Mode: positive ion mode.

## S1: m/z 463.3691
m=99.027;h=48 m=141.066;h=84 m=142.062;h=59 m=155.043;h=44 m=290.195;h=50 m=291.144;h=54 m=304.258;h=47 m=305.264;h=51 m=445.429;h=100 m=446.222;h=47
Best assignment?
Low-mass fragments fit 141.066 C6H9N2O2+. It comes off at 47.7 min.

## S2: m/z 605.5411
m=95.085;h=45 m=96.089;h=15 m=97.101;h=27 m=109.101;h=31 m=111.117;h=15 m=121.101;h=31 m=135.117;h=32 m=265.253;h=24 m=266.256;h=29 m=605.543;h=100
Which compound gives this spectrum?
Low-mass fragments fit 135.117 C10H15+, 121.101 C9H13+, 111.117 C8H15+, 109.101 C8H13+, 97.101 C7H13+, 95.085 C7H11+. It comes off at 48.5 min.

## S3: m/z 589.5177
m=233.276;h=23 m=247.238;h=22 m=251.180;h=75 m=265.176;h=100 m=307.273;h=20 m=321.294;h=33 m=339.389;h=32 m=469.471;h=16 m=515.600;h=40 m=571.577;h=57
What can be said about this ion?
Composition C38H69O4+; not identified further. A better scan would help confirm this. Much of the strong signal is not assigned to this ion. It comes off at 45.6 min.

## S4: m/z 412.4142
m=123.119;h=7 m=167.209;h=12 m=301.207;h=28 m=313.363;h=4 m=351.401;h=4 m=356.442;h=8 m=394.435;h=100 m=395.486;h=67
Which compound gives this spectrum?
Tentative composition C26H54NO2+. Much of the strong signal is not assigned to this ion. It comes off at 46.9 min.

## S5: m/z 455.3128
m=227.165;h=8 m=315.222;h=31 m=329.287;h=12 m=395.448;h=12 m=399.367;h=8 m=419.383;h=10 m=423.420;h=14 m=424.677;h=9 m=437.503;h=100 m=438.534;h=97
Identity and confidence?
Tentative composition C27H44NaO4+. A better scan would help confirm this. It comes off at 44.2 min.

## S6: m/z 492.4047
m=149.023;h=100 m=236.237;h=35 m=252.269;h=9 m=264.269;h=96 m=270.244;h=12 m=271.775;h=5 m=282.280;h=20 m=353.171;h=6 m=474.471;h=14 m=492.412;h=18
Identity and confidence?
Tentative composition C30H54NO4+. A better scan would help confirm this. (p = 0.75). It comes off at 47.2 min.
Peak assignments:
282.280 = C18H36NO+
270.244 = C16H32NO2+
264.269 = C18H34N+
252.269 = C17H34N+
236.237 = C16H30N+
149.023 = C8H5O3+

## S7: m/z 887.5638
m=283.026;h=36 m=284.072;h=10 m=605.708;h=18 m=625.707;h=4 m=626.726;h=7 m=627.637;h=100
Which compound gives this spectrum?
Composition C47H84O13P+; not identified further. A better scan would help confirm this. Much of the strong signal is not assigned to this ion. It comes off at 48.2 min.

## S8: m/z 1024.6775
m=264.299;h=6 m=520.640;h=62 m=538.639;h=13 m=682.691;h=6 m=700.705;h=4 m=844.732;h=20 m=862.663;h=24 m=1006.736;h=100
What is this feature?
Tentative composition C52H98NO18+. A better scan would help confirm this. Much of the strong signal is not assigned to this ion. It comes off at 48.7 min.

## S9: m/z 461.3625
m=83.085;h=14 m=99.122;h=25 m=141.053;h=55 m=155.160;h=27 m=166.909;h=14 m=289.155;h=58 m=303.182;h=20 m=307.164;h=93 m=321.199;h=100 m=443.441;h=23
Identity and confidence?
Composition C29H49O4+; not identified further. A better scan would help confirm this. Much of the strong signal is not assigned to this ion. It comes off at 46.6 min.

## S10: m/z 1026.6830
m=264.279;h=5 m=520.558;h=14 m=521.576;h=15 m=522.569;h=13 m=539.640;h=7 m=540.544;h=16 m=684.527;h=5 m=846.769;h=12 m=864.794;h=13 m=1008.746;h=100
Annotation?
Tentative composition C52H98NO18+. What was isolated is the M+2 isotope of that ion. It comes off at 48.9 min.

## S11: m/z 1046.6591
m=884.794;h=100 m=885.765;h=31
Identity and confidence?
Tentative composition C52H97NNaO18+. Another ion of the same compound would help confirm this. It comes off at 48.8 min.

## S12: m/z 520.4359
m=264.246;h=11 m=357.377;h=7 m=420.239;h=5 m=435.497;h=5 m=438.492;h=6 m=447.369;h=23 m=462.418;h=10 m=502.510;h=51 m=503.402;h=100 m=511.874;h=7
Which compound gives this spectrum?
Tentative composition C32H58NO4+. It comes off at 45.9 min.

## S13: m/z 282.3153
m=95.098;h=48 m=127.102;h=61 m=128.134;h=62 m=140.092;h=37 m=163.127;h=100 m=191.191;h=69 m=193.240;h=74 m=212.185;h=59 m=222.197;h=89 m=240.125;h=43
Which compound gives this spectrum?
Tentative composition C19H40N+. A better scan would help confirm this. Much of the strong signal is not assigned to this ion. It comes off at 46.6 min.

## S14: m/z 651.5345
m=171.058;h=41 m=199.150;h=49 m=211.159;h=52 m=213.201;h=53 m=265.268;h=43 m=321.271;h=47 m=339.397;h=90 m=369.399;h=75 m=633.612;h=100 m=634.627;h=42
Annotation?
Composition C43H71O4+; not identified further. A better scan would help confirm this. Much of the strong signal is not assigned to this ion. It comes off at 44.3 min.

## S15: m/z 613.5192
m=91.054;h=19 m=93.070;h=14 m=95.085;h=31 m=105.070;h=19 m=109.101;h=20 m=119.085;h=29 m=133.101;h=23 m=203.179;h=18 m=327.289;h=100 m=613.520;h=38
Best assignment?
Tentative composition C40H69O4+. It comes off at 46.1 min.
Peak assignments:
613.520 = C40H69O4+ precursor
327.289 = C20H39O3+
203.179 = C15H23+
133.101 = C10H13+
119.085 = C9H11+
109.101 = C8H13+
105.070 = C8H9+
95.085 = C7H11+
93.070 = C7H9+
91.054 = C7H7+

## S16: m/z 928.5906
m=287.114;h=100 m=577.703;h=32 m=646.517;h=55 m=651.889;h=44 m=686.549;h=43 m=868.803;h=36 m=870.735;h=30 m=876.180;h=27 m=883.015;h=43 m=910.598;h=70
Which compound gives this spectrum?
Tentative composition C49H87NO13P+. It comes off at 48.2 min.

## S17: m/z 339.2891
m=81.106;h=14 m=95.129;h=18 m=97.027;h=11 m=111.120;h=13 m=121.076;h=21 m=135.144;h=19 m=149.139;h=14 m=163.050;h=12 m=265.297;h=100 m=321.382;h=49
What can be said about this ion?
Composition C21H39O3+; not identified further. A better scan would help confirm this. Much of the strong signal is not assigned to this ion. It comes off at 47.0 min.

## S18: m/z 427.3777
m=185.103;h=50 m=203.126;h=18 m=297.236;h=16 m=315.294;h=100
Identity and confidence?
Likely formula C26H50O4 ([M+H]+, ion C26H51O4+). Much of the strong signal is not assigned to this ion. It comes off at 47.3 min.

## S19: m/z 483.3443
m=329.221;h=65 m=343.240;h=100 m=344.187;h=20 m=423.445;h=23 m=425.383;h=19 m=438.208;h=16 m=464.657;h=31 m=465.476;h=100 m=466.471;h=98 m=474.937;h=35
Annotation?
Composition C29H48NaO4+; not identified further. A better scan would help confirm this. It comes off at 47.5 min.

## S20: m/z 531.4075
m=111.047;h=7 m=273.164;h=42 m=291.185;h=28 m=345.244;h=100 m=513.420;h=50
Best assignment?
Tentative composition C30H59O5S+. A better scan would help confirm this. It comes off at 48.5 min.

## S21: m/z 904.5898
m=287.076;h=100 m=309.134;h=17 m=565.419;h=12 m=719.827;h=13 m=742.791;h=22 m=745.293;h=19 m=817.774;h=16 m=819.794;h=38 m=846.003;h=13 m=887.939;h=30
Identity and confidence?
Tentative composition C47H87NO13P+. It comes off at 47.7 min.

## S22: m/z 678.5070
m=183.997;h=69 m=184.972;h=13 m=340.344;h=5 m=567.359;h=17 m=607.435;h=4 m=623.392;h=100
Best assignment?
Composition C36H73NO8P+; not identified further. A better scan would help confirm this. Much of the strong signal is not assigned to this ion. It comes off at 48.3 min.

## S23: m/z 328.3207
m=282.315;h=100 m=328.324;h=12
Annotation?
Composition C20H42NO2+; not identified further. A better scan would help confirm this. (p = 0.97). It comes off at 47.6 min.
Peak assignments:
328.324 = C20H42NO2+ precursor
282.315 = C19H40N+ loss of CH2O2
Ranked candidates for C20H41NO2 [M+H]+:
2-aminoicosanoic acid, CCCCCCCCCCCCCCCCCCC(N)C(=O)O: 0.07
2-(decylamino)decanoic acid, CCCCCCCCCCNC(CCCCCCCC)C(=O)O: 0.05
something else: 0.88

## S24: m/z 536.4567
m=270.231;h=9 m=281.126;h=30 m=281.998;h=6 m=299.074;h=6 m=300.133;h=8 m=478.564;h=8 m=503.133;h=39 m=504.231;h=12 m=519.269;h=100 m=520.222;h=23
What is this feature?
Likely siloxane background ion. A better scan would help confirm this. (p = 0.93). It comes off at 45.0 min.

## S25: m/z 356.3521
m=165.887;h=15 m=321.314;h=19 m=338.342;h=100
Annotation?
Composition C22H46NO2+; not identified further. (p = 1.00). It comes off at 44.4 min.
Peak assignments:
338.342 = C22H44NO+ loss of H2O
321.314 = C22H41O+ loss of H2O + NH3

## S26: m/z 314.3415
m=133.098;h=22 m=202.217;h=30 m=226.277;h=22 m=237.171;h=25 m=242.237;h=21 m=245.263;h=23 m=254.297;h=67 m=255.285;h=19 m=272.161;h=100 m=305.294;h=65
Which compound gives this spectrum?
Tentative composition C20H44NO+. Much of the strong signal is not assigned to this ion. It comes off at 48.6 min.

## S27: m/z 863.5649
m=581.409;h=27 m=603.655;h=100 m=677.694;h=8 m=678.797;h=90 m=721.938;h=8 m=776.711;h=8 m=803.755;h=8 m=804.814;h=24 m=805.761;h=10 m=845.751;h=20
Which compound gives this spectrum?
Tentative composition C45H84O13P+. Another ion of the same compound would help confirm this. Much of the strong signal is not assigned to this ion. It comes off at 48.4 min.

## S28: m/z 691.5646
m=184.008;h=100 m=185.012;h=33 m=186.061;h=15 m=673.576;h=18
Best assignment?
Tentative composition C38H78N2O6P+. What was isolated is the M+2 isotope of that ion. It comes off at 49.0 min.

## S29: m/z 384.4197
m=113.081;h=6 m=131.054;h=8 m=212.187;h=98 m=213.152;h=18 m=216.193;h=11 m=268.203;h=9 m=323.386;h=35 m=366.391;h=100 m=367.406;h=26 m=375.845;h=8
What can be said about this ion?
Tentative composition C25H54NO+. A better scan would help confirm this. Much of the strong signal is not assigned to this ion. It comes off at 47.1 min.

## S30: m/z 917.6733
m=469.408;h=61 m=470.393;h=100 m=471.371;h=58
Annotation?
Tentative composition C53H94N2O8P+. A better scan would help confirm this. It comes off at 45.9 min.

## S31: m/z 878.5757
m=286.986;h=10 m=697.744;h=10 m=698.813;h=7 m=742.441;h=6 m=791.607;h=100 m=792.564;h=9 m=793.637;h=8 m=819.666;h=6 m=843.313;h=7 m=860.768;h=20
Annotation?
Tentative composition C45H85NO13P+. Another ion of the same compound would help confirm this. It comes off at 45.5 min.

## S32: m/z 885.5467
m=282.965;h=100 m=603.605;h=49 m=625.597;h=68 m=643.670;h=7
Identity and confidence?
Likely the lipid PI 36:2 (C45H83O13P, [M+Na]+). A better scan would help confirm this. (p = 0.75). It comes off at 48.4 min.

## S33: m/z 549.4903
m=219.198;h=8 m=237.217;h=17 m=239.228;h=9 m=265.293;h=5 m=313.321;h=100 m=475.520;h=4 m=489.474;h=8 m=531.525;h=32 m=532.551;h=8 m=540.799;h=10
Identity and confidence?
Composition C35H65O4+; not identified further. A better scan would help confirm this. Much of the strong signal is not assigned to this ion. It comes off at 44.6 min.

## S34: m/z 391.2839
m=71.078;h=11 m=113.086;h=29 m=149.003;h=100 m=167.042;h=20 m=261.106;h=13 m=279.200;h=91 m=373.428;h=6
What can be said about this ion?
Tentative composition C24H39O4+. A better scan would help confirm this. Much of the strong signal is not assigned to this ion. It comes off at 45.2 min.

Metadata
Organism or sample type: Homo sapiens
Acquired on: LTQ Orbitrap Velos
Study design: Primary human lung fibroblasts were infected with recombinant MERS coronavirus (icMERS-CoV) or mock-infected, and cells were collected over a 0 to 48 h time course for lipidomics. The design compares infected with time-matched mock cells, with five replicates per condition.
Treatment: mock infection (no virus)
Material: primary lung fibroblasts
Time: 36 h
Method: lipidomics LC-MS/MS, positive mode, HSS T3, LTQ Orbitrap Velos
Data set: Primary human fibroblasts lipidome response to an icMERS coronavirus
